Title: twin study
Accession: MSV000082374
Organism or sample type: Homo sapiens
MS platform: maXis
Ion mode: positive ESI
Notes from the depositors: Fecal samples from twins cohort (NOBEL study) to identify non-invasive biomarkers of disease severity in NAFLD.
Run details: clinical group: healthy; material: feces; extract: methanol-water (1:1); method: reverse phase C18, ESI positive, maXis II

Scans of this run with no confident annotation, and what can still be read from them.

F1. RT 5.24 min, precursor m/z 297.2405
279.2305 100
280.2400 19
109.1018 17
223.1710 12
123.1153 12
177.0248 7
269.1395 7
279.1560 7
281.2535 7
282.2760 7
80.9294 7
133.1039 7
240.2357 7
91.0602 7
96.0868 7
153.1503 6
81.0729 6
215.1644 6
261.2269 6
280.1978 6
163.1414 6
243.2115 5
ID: Ion formula probably C18H33O3+.
Fragment ions: 109.1018 = C8H13+; 123.1153 = C9H15+; 215.1644 = C12H23O3+ loss of C6H10; 279.2305 = C18H31O2+ loss of H2O

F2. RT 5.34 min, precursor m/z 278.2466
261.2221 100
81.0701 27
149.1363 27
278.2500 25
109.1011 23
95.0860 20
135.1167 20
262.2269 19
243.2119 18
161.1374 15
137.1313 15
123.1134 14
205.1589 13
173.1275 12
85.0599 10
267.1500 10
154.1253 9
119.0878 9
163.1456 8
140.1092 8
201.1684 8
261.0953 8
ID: Ion formula probably C18H32NO+.

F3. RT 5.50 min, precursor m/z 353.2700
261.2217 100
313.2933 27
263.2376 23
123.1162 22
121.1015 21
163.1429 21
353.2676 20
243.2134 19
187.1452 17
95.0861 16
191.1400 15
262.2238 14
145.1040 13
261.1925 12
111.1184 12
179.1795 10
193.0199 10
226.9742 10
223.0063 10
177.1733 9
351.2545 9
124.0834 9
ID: Ion formula probably C21H37O4+.
Fragment ions: 95.0861 = C7H11+; 121.1015 = C9H13+; 123.1162 = C9H15+; 179.1795 = C13H23+; 261.2217 = C18H29O+ loss of C3H8O3; 263.2376 = C18H31O+ loss of C3H6O3; 353.2676 = precursor

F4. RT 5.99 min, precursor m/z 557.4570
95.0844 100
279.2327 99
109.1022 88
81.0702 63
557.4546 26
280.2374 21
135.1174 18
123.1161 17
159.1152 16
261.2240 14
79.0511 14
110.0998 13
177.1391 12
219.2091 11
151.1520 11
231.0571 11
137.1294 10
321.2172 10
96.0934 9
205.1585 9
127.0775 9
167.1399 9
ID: Ion formula probably C36H61O4+. This scan alone may not settle the call.

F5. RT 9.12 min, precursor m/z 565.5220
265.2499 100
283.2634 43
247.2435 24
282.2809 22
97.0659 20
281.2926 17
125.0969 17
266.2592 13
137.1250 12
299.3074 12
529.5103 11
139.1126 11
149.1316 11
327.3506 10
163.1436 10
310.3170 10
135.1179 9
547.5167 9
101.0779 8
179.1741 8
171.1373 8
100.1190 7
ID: Ion formula probably C36H69O4+. This scan alone may not settle the call.
